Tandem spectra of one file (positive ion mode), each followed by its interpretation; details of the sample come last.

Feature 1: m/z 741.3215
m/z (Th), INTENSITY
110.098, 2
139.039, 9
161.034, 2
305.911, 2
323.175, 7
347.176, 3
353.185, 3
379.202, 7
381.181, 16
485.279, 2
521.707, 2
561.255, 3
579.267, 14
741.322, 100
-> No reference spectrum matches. Tentative formulas, best first: C38H49N2O13+ 0.20. Neutral losses: C6H10O5 to 579.267. By mass alone: 139.039 C7H7O3+. Eluted at 4.8 min.

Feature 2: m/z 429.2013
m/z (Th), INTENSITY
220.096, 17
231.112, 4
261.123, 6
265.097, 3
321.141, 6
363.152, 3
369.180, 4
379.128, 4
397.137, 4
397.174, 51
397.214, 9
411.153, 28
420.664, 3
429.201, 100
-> The ion is C23H29N2O6+. Eluted at 4.8 min.

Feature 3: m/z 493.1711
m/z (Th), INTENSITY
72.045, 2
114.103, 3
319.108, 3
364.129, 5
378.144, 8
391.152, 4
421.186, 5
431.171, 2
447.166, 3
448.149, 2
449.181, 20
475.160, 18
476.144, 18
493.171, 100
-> [M+H]+ of C25H24N4O7; a weak lead is CCC1(O)C(=O)OCc2c1cc1n(c2=O)Cc2c-1nc1cc3c(cc1c2CNC(=O)CCN)OCO3 or something close to it. Class: Camptothecins. Confidence 0.52. Eluted at 4.8 min.
Candidates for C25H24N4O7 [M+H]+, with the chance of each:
  34% CCC1(O)C(=O)OCc2c1cc1n(c2=O)Cc2c-1nc1cc3c(cc1c2CNC(=O)CCN)OCO3
  9% CCC1(O)C(=O)OCc2c1cc1n(c2=O)Cc2c-1nc1cc3c(cc1c2CNC(=O)C(C)N)OCO3
  4% CCC1(O)C(=O)OCc2c1cc1n(c2=O)Cc2cc3c(NC(=O)CCC(N)C(=O)O)cccc3nc2-1
  53% not listed
Assigned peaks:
  493.171 C25H25N4O7+ (precursor)
  476.144 C25H22N3O7+ (NH3 lost)
  475.160 C25H23N4O6+ (H2O lost)
  449.181 C24H25N4O5+ (CO2 lost)
  448.149 C24H22N3O6+ (CH3NO lost)
  447.166 C24H23N4O5+ (CH2O2 lost)
  431.171 C24H23N4O4+ (CH2O3 lost)
  421.186 C23H25N4O4+ (C2O3 lost)
  391.152 C22H21N3O4+•
  378.144 C21H20N3O4+
  364.129 C20H18N3O4+
  319.108 C19H15N2O3+
  114.103 C5H12N3+
  72.045 C3H6NO+

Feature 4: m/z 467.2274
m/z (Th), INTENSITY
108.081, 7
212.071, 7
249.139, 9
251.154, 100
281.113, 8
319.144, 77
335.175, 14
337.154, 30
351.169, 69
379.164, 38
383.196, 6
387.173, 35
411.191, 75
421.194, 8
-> The ion is C24H35O9+. This scan alone may not settle the call. Some main peaks are unassigned, so the spectrum may be mixed. Eluted at 4.8 min.

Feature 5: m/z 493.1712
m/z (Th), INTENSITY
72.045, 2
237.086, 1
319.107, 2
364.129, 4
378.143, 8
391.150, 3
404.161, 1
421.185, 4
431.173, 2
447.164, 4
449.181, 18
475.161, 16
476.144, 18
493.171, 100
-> [M+H]+ of C25H24N4O7; a weak lead is CCC1(O)C(=O)OCc2c1cc1n(c2=O)Cc2c-1nc1cc3c(cc1c2CNC(=O)CCN)OCO3 or something close to it. Class: Camptothecins. Confidence 0.52. Eluted at 4.8 min.
Candidates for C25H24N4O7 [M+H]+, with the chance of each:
  34% CCC1(O)C(=O)OCc2c1cc1n(c2=O)Cc2c-1nc1cc3c(cc1c2CNC(=O)CCN)OCO3
  9% CCC1(O)C(=O)OCc2c1cc1n(c2=O)Cc2c-1nc1cc3c(cc1c2CNC(=O)C(C)N)OCO3
  4% CCC1(O)C(=O)OCc2c1cc1n(c2=O)Cc2cc3c(NC(=O)CCC(N)C(=O)O)cccc3nc2-1
  53% not listed
Assigned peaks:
  493.171 C25H25N4O7+ (precursor)
  476.144 C25H22N3O7+ (NH3 lost)
  475.161 C25H23N4O6+ (H2O lost)
  449.181 C24H25N4O5+ (CO2 lost)
  447.164 C24H23N4O5+ (CH2O2 lost)
  378.143 C21H20N3O4+
  364.129 C20H18N3O4+
  319.107 C19H15N2O3+
  237.086 C11H13N2O4+
  72.045 C3H6NO+

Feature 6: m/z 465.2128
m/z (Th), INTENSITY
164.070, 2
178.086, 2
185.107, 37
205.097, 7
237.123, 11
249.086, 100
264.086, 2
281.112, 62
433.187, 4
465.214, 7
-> Tentative composition C25H29N4O5+. Confidence 0.72. Eluted at 4.8 min.
Assigned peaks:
  465.214 C25H29N4O5+ (precursor)
  281.112 C13H17N2O5+
  249.086 C12H13N2O4+
  237.123 C12H17N2O3+
  205.097 C11H13N2O2+
  185.107 C12H13N2+

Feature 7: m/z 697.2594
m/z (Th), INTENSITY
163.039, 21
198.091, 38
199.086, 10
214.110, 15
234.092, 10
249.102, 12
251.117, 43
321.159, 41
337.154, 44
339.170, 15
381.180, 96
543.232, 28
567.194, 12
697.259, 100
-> Tentative composition C35H41N2O13+. Confidence 0.63. Eluted at 4.8 min.
Assigned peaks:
  697.259 C35H41N2O13+ (precursor)
  567.194 C26H33NO13+•
  543.232 C28H35N2O9+
  381.180 C22H25N2O4+
  339.170 C20H23N2O3+
  337.154 C20H21N2O3+
  321.159 C20H21N2O2+
  251.117 C16H15N2O+
  249.102 C16H13N2O+
  234.092 C16H12NO+
  214.110 C13H14N2O+•
  199.086 C12H11N2O+
  198.091 C13H12NO+
  163.039 C9H7O3+

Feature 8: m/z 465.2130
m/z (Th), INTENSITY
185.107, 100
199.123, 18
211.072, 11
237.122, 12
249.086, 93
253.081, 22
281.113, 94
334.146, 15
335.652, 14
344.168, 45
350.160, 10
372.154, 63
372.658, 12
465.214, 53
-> Tentative composition C25H29N4O5+. This scan alone may not settle the call. Confidence 0.78. Eluted at 4.8 min.
Assigned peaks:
  465.214 C25H29N4O5+ (precursor)
  372.154 C19H22N3O5+ (C6H7N lost)
  334.146 C24H18N2+•
  281.113 C13H17N2O5+
  253.081 C11H13N2O5+
  249.086 C12H13N2O4+
  211.072 C9H11N2O4+
  199.123 C13H15N2+
  185.107 C12H13N2+

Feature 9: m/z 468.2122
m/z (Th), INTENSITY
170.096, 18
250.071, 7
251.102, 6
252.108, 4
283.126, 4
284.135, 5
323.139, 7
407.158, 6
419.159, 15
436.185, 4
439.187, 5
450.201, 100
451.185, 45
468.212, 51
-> Tentative composition C25H30N3O6+. Confidence 0.81. Eluted at 4.9 min.
Assigned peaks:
  468.212 C25H30N3O6+ (precursor)
  451.185 C25H27N2O6+ (NH3 lost)
  450.201 C25H28N3O5+ (H2O lost)
  439.187 C24H27N2O6+ (CH3N lost)
  419.159 C24H23N2O5+ (CH7NO lost)
  323.139 C19H19N2O3+
  251.102 C12H15N2O4+
  250.071 C12H12NO5+
  170.096 C12H12N+

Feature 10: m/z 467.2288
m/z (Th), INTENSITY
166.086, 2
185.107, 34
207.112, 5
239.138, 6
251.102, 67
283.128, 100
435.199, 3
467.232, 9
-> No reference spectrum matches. Tentative formulas, best first: C25H31N4O5+ 0.28. Eluted at 4.9 min.

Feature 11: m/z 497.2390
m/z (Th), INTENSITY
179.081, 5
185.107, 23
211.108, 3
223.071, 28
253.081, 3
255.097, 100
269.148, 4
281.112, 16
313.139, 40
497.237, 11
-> Tentative composition C25H37O10+. This scan alone may not settle the call. Some main peaks are unassigned, so the spectrum may be mixed. Eluted at 4.9 min.

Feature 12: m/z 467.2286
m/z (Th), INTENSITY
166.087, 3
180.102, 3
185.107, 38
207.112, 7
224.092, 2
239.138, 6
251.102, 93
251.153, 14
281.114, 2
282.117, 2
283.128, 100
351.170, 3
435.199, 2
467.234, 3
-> Tentative composition C24H35O9+. This scan alone may not settle the call. Some main peaks are unassigned, so the spectrum may be mixed. Eluted at 4.9 min.

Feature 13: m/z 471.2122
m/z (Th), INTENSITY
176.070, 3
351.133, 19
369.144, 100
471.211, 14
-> Tentative composition C25H31N2O7+. Confidence 0.57. Eluted at 4.9 min.
Assigned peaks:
  471.211 C25H31N2O7+ (precursor)
  369.144 C20H21N2O5+
  351.133 C20H19N2O4+

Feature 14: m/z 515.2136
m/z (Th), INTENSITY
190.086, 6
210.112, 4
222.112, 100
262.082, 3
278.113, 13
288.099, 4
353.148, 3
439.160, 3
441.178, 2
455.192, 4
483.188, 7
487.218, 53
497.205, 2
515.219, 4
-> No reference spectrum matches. Tentative formulas, best first: C25H31N4O8+ 0.18. Neutral losses: CO to 487.218. Eluted at 5.0 min.

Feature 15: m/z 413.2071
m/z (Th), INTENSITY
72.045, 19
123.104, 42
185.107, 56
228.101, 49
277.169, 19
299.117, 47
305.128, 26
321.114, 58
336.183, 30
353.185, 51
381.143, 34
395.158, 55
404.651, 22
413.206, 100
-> C23H29N2O5+; most likely C23H28N2O5 as [M+H]+. No structure assigned. This scan alone may not settle the call. Confidence 0.91. Eluted at 5.0 min.
Candidates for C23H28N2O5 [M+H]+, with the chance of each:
  11% CC=C1C[N+]2([O-])CCc3c([nH]c4ccccc34)C(COC(C)=O)(C(=O)OC)C1CC2 (in silico)
  89% not listed
Assigned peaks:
  413.206 C23H29N2O5+ (precursor)
  353.185 C21H25N2O3+ (C2H4O2 lost)
  336.183 C21H24N2O2+•
  299.117 C20H15N2O+
  277.169 C19H21N2+
  228.101 C14H14NO2+
  185.107 C12H13N2+
  72.045 C3H6NO+

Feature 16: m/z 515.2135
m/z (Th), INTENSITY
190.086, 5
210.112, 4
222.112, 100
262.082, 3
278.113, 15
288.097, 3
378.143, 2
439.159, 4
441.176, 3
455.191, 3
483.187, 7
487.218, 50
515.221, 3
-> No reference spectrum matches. Tentative formulas, best first: C23H33F2N4O5S+ 0.90; C25H31N4O8+ 0.10. The first would be C23H32F2N4O5S as [M+H]+. If C23H33F2N4O5S+: fragment formulas: 487.218 C22H33F2N4O4S+, 483.187 C22H29F2N4O4S+, 439.159 C20H25F2N4O3S+, 190.086 C11H12NO2+. Neutral losses: CO to 487.218. Eluted at 5.0 min.

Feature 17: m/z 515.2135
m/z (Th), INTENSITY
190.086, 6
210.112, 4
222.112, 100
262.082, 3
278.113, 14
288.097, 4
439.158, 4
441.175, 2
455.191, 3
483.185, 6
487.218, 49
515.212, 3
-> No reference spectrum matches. Tentative formulas, best first: C25H31N4O8+ 0.30. Neutral losses: CO to 487.218. Eluted at 5.0 min.

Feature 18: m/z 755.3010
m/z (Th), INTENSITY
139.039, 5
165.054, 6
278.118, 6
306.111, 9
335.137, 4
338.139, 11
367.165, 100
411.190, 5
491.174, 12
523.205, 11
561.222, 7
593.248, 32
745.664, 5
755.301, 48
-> Tentative composition C38H47N2O14+. Confidence 0.68. Eluted at 5.0 min.
Assigned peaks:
  755.301 C38H47N2O14+ (precursor)
  593.248 C32H37N2O9+
  561.222 C31H33N2O8+
  523.205 C25H33NO11+•
  411.190 C23H27N2O5+
  367.165 C21H23N2O4+
  338.139 C20H20NO4+
  278.118 C18H16NO2+
  165.054 C9H9O3+
  139.039 C7H7O3+

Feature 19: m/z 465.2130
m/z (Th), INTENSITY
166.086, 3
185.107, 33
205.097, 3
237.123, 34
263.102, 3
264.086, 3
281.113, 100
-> Tentative composition C25H29N4O5+. Confidence 0.80. Eluted at 5.0 min.
Assigned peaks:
  281.113 C13H17N2O5+
  237.123 C12H17N2O3+
  185.107 C12H13N2+

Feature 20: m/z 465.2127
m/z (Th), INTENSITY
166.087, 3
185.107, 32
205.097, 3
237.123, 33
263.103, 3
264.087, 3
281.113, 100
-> Tentative composition C25H29N4O5+. Confidence 0.80. Eluted at 5.0 min.
Assigned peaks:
  281.113 C13H17N2O5+
  237.123 C12H17N2O3+
  185.107 C12H13N2+

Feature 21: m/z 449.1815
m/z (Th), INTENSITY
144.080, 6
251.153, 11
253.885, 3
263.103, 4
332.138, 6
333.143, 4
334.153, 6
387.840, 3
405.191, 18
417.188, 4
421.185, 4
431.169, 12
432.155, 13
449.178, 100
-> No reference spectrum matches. Tentative formulas, best first: C20H31N2NaO6P+ 0.26. Neutral losses: NH3 to 432.155, CO to 421.185, CO2 to 405.191. Eluted at 5.0 min.

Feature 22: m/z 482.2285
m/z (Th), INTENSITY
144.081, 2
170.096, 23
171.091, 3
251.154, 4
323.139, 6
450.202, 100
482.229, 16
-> C26H32N3O6+; most likely C26H31N3O6 as [M+H]+. No structure assigned. Class: Indoles and derivatives. Confidence 0.89. Eluted at 5.0 min.
Assigned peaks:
  482.229 C26H32N3O6+ (precursor)
  450.202 C25H28N3O5+ (CH4O lost)
  323.139 C19H19N2O3+
  170.096 C12H12N+

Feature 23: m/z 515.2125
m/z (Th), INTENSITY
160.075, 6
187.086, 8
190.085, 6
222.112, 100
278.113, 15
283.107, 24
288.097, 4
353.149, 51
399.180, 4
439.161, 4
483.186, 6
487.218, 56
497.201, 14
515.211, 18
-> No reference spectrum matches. Tentative formulas, best first: C21H37N2NaO9P+ 0.60; C25H31N4O8+ 0.40. The first would be C21H37N2O9P as [M+Na]+. If C21H37N2NaO9P+: peaks explained: 497.201 C21H35N2NaO8P+, 487.218 C20H37N2NaO8P+, 483.186 C20H33N2NaO8P+, 288.097 C10H20NNaO5P+, 278.113 C9H22NNaO5P+, 222.112 C12H16NO3+, 190.085 C11H12NO2+, 160.075 C10H10NO+. Neutral losses: H2O to 497.201, CO to 487.218. Eluted at 5.1 min.

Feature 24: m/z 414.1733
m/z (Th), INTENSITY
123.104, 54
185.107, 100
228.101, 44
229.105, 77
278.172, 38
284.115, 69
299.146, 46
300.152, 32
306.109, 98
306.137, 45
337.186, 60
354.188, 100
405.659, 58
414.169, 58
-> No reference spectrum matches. No formula scored well. Eluted at 5.1 min.

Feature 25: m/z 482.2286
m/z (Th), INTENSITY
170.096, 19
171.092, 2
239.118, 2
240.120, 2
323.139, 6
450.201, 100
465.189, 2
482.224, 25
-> C26H32N3O6+; most likely C26H31N3O6 as [M+H]+. No structure assigned. Class: Indoles and derivatives. Confidence 0.89. Eluted at 5.1 min.
Assigned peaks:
  482.224 C26H32N3O6+ (precursor)
  450.201 C25H28N3O5+ (CH4O lost)
  323.139 C19H19N2O3+
  170.096 C12H12N+

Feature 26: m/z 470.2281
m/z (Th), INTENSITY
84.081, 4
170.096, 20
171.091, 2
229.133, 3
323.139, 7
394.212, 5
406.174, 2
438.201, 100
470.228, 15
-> Tentative composition C25H32N3O6+. This ion alone may not settle the call. Confidence 0.68. Eluted at 5.1 min.
Assigned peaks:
  470.228 C25H32N3O6+ (precursor)
  438.201 C24H28N3O5+ (CH4O lost)
  394.212 C23H28N3O3+ (C2H4O3 lost)
  323.139 C19H19N2O3+
  170.096 C12H12N+

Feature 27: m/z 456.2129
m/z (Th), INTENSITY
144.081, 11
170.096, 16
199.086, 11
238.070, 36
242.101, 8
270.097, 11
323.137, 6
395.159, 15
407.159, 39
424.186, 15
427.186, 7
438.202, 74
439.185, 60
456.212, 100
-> C24H30N3O6+; most likely C24H29N3O6 as [M+H]+. No structure assigned. Confidence 0.86. Eluted at 5.1 min.
Assigned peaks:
  456.212 C24H30N3O6+ (precursor)
  439.185 C24H27N2O6+ (NH3 lost)
  438.202 C24H28N3O5+ (H2O lost)
  427.186 C23H27N2O6+ (CH3N lost)
  424.186 C23H26N3O5+ (CH4O lost)
  407.159 C23H23N2O5+ (CH7NO lost)
  395.159 C22H23N2O5+ (C2H7NO lost)
  270.097 C12H16NO6+
  242.101 C11H16NO5+
  238.070 C11H12NO5+
  199.086 C12H11N2O+
  170.096 C12H12N+
  144.081 C10H10N+

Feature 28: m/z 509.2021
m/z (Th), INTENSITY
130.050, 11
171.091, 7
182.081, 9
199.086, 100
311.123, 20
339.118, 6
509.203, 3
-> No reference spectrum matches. Tentative formulas, best first: C26H29N4O7+ 0.25. By mass alone: 171.091 C11H11N2+, 130.050 C5H8NO3+. Eluted at 5.2 min.

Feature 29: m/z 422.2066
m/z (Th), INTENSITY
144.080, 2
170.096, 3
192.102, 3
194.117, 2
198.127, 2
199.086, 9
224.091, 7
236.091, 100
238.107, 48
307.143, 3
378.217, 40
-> C24H28N3O4+; most likely C24H27N3O4 as [M+H]+. No structure assigned. Confidence 0.74. Eluted at 5.2 min.
Assigned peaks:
  378.217 C23H28N3O2+ (CO2 lost)
  238.107 C12H16NO4+
  236.091 C12H14NO4+
  224.091 C11H14NO4+
  199.086 C12H11N2O+

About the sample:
Organism or sample type: Phyla scaberrima
Instrument: Orbitrap Fusion
Sample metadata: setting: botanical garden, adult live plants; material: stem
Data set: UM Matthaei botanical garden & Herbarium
Tags: Plant peptides
